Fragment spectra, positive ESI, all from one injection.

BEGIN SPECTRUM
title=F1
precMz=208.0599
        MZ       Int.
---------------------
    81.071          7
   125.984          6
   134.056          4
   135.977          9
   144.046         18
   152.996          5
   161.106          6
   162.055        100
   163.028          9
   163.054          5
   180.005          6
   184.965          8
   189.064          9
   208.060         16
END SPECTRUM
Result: Ion formula probably C10H10NO4+. A better scan would help confirm this. (p = 0.78). RT 0.8 min.
Annotated peaks: m/z 208.060 C10H10NO4+ (precursor) | m/z 162.055 C9H8NO2+ (CH2O2 lost)

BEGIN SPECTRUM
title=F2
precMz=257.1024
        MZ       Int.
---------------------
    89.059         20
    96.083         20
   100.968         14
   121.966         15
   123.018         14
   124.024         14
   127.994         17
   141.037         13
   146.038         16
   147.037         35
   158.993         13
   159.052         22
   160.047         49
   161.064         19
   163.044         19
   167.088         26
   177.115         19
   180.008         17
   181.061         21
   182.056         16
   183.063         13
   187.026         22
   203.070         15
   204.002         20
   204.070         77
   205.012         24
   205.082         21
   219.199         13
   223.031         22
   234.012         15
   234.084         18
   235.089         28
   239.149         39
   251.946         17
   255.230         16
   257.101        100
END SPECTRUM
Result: Mass differences fit 3 H2O to 203.070. Low-mass fragments fit 123.018 C5H3N2O2+, 89.059 C4H9O2+. Possible markers: 89.059 (polyethylene glycol unit). Formula: undetermined. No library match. RT 1.3 min.

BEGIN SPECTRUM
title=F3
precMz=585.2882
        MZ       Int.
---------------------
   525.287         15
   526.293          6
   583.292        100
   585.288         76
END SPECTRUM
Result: Ion formula probably C24H50KO13+. This ion alone may not settle the call. RT 2.3 min.

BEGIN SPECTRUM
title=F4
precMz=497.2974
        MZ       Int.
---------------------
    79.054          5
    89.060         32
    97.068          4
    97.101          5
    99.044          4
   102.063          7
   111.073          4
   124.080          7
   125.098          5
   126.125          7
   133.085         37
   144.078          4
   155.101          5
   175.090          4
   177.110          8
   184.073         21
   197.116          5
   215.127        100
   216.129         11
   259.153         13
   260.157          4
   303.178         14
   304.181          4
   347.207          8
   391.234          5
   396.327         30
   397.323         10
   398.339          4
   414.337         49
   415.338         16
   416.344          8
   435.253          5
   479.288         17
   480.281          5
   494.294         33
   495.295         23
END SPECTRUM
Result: Ion formula probably C23H45O11+. A better scan would help confirm this. (p = 0.68). RT 2.8 min.
Annotated peaks: m/z 347.207 C17H31O7+ | m/z 303.178 C15H27O6+ | m/z 259.153 C13H23O5+ | m/z 215.127 C11H19O4+ | m/z 197.116 C11H17O3+ | m/z 184.073 C9H12O4+• | m/z 133.085 C6H13O3+ | m/z 97.101 C7H13+ | m/z 89.060 C4H9O2+ | m/z 79.054 C6H7+

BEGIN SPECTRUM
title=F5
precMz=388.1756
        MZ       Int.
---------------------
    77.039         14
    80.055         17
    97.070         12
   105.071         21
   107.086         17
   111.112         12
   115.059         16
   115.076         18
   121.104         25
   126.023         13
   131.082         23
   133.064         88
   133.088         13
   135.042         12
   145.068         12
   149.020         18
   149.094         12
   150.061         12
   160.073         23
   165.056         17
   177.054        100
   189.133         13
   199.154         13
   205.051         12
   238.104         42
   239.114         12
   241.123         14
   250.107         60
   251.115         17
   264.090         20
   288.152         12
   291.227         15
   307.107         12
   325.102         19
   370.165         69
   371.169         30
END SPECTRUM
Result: Mass differences fit H2O to 370.165. Low-mass fragments fit 107.086 C8H11+. Formula: undetermined. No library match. RT 2.8 min.

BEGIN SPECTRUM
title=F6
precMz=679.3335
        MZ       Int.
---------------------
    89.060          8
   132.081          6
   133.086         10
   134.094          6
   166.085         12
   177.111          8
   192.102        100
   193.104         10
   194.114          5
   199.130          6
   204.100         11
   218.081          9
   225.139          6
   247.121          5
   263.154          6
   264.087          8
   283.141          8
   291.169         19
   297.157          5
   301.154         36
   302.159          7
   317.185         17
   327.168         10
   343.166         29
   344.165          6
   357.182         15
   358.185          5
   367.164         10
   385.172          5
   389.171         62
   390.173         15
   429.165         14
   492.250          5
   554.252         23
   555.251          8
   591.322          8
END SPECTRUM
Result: Low-mass fragments fit 133.086 C6H13O3+, 89.060 C4H9O2+. Formula: undetermined. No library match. RT 2.9 min.

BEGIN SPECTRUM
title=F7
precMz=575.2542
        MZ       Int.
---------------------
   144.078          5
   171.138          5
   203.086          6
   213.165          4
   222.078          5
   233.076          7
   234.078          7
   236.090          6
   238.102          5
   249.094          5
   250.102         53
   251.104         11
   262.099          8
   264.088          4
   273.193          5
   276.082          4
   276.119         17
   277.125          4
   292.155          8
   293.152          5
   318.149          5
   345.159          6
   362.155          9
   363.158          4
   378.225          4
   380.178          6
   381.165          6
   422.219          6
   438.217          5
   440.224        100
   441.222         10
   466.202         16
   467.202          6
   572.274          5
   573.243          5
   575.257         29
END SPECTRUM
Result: Tentatively CC(C)c1c(C(=O)Nc2cccc(O)c2)c(-c2ccccc2)c(-c2ccc(F)cc2)n1CCC(O)CC(O)CC(=O)O or a related isomer (C33H35FN2O6, [M+H]+). Likely class: Pyrroles. (p = 0.51). RT 3.3 min.
Chance of each structure for C33H35FN2O6 [M+H]+: ortho-Hydroxyatorvastatin, CC(C)c1c(C(=O)Nc2ccccc2O)c(-c2ccccc2)c(-c2ccc(F)cc2)n1CCC(O)CC(O)CC(=O)O 30% | para-Hydroxyatorvastatin, CC(C)c1c(C(=O)Nc2ccc(O)cc2)c(-c2ccccc2)c(-c2ccc(F)cc2)n1CCC(O)CC(O)CC(=O)O 30% | CC(C)c1c(C(=O)Nc2cccc(O)c2)c(-c2ccccc2)c(-c2ccc(F)cc2)n1CCC(O)CC(O)CC(=O)O 7% | none of these 33%
Annotated peaks: m/z 575.257 C33H36FN2O6+ (precursor) | m/z 466.202 C27H29FNO5+ | m/z 441.222 C30H30FO2+ | m/z 381.165 C27H22FO+ | m/z 380.178 C27H23FN+ | m/z 362.155 C23H21FNO2+ | m/z 293.152 C20H21O2+ | m/z 292.155 C13H23FNO5+ | m/z 250.102 C17H13FN+ | m/z 238.102 C16H13FN+ | m/z 236.090 C12H14NO4+ | m/z 233.076 C8H13N2O6+ | m/z 213.165 C13H22FO+ | m/z 203.086 C13H12FO+ | m/z 171.138 C10H19O2+

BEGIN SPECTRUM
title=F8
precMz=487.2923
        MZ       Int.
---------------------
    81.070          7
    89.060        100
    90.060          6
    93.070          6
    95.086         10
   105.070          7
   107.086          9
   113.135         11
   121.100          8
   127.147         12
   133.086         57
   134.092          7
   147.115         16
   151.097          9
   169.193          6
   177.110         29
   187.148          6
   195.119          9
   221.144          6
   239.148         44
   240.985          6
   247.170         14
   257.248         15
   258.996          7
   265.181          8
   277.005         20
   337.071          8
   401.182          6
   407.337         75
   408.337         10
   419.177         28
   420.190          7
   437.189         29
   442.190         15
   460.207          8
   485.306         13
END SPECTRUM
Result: Ion C22H47O9S+, likely [M+H]+ of C22H46O9S; structure open. RT 3.7 min.

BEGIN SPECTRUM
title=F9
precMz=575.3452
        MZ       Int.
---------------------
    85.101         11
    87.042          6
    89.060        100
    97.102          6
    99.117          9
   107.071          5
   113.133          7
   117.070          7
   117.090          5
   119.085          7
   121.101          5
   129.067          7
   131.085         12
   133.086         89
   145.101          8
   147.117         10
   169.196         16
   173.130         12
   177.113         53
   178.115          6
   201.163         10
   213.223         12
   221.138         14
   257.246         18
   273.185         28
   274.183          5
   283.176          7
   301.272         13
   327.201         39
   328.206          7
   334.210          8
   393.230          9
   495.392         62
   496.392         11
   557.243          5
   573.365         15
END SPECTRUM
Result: Tentatively CCCCCCCCCCCCOCCOCCOCCOCCOCCOCCOCCOS(=O)(=O)O or a related isomer (C26H54O11S, [M+H]+). RT 3.7 min.

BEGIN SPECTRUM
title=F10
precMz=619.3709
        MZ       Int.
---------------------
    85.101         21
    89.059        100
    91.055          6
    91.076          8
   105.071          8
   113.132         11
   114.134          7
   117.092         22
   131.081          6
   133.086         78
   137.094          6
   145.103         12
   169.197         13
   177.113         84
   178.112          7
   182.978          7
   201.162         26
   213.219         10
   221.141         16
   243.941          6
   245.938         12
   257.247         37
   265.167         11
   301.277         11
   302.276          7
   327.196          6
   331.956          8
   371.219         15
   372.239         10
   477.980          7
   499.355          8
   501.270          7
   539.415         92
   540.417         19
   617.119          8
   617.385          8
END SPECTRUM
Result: Ion C28H59O12S+, likely [M+H]+ of C28H58O12S; structure open. (p = 0.80). RT 3.7 min.
Chance of each structure for C28H58O12S [M+H]+: CCCCCCCCCCCCOCCOCCOCCOCCOCCOCCOCCOCCOS(=O)(=O)O 49% | none of these 51%
Annotated peaks: m/z 539.415 C28H59O9+ (SO3 lost) | m/z 501.270 C22H45O10S+ | m/z 327.196 C18H31O3S+ | m/z 257.247 C16H33O2+ | m/z 145.103 C8H17S+ | m/z 133.086 C6H13O3+ | m/z 113.132 C8H17+ | m/z 91.076 C4H11O2+ | m/z 89.059 C4H9O2+ | m/z 85.101 C6H13+

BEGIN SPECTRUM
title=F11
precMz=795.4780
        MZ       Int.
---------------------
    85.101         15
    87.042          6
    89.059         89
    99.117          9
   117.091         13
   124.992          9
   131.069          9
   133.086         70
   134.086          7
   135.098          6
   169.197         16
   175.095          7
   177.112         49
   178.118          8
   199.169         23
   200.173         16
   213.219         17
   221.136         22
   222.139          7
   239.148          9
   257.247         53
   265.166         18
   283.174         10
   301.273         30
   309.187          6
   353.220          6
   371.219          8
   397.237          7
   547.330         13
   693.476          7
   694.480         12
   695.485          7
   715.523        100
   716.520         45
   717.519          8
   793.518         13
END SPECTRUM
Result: Ion formula probably C36H75O16S+. (p = 0.86). RT 3.8 min.
Annotated peaks: m/z 693.476 C36H69O12+ | m/z 547.330 C24H51O13+ | m/z 371.219 C23H31O4+ | m/z 309.187 C18H29O2S+ | m/z 301.273 C18H37O3+ | m/z 283.174 C12H27O7+ | m/z 257.247 C16H33O2+ | m/z 239.148 C10H23O6+ | m/z 221.136 C10H21O5+ | m/z 213.219 C14H29O+ | m/z 199.169 C12H23O2+ | m/z 177.112 C8H17O4+ | m/z 175.095 C8H15O4+ | m/z 133.086 C6H13O3+ | m/z 131.069 C6H11O3+ | m/z 117.091 C6H13O2+ | m/z 89.059 C4H9O2+ | m/z 85.101 C6H13+

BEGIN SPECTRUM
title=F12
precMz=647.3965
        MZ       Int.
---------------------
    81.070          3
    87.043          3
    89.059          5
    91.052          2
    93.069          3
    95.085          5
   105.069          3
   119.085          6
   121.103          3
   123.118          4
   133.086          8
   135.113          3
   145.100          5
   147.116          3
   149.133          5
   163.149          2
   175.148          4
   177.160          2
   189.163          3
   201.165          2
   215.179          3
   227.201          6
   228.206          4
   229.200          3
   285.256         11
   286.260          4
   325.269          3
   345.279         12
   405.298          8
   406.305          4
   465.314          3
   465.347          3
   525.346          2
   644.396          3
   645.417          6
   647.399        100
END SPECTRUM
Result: Low-mass fragments fit 149.133 C11H17+, 147.116 C11H15+, 145.100 C11H13+, 133.086 C6H13O3+, 119.085 C9H11+, 105.069 C8H9+, 95.085 C7H11+, 93.069 C7H9+, 89.059 C4H9O2+, 87.043 C4H7O2+, 81.070 C6H9+. Possible markers: 133.086 (polyethylene glycol unit), 89.059 (polyethylene glycol unit). Formula: undetermined. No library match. RT 4.9 min.

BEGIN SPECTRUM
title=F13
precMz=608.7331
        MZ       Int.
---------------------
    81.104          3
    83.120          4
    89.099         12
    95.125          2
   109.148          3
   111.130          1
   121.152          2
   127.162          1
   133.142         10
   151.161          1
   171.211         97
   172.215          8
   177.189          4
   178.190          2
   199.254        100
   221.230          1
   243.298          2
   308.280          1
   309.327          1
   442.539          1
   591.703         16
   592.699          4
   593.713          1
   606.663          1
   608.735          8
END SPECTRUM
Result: Mass differences fit NH3 to 591.703. Low-mass fragments fit 171.211 C12H27+. Formula: undetermined. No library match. RT 6.0 min.

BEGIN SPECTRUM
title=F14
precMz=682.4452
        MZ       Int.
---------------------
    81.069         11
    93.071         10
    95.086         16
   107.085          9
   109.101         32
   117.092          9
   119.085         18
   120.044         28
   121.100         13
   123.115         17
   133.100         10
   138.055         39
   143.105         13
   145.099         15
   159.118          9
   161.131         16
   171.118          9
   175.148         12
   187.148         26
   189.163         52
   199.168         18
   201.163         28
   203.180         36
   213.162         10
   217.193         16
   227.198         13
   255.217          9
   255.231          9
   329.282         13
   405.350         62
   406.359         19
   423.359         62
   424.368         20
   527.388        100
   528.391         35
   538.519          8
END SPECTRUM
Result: Low-mass fragments fit 161.131 C12H17+, 138.055 C7H8NO2+, 133.100 C10H13+, 121.100 C9H13+, 119.085 C9H11+, 109.101 C8H13+, 107.085 C8H11+, 95.086 C7H11+, 81.069 C6H9+. Tentative formulas, best first: C44H60NO5+ (score 0.25, explains 87%); C37H65NO8P+ (score 0.19, explains 93%). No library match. RT 7.2 min.

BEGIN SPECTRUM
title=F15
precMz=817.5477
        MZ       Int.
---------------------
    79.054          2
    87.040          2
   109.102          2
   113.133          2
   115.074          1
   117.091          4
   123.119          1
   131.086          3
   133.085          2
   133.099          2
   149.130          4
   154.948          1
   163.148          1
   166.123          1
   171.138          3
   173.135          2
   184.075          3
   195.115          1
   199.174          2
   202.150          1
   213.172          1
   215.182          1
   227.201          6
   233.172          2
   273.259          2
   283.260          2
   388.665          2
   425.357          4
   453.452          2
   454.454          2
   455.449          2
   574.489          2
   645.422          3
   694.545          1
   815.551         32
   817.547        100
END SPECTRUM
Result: Low-mass fragments fit 117.091 C6H13O2+, 79.054 C6H7+. Formula: undetermined. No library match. RT 7.4 min.

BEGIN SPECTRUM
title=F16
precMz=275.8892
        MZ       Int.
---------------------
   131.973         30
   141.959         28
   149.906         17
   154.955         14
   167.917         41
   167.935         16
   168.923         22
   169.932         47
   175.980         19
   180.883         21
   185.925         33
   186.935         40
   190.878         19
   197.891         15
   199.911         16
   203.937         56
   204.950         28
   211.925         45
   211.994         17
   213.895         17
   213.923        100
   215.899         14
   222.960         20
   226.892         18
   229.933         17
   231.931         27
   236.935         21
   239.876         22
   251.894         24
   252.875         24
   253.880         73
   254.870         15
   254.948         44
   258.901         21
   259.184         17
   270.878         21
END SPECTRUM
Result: Likely inorganic or metal-containing ion. (p = 0.65). RT 10.5 min.

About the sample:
Sample origin: Homo sapiens
Mass spectrometer: maXis
Study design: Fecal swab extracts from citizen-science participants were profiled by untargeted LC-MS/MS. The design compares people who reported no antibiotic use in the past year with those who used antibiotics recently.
Material: feces (swab extract)
Extract: 90% ethanol
Method: RP C18 LC-MS/MS positive, maXis qTOF
Dataset: AMG 500 antibiotics 09222016
Tags: Fecal, American Gut, antibiotic
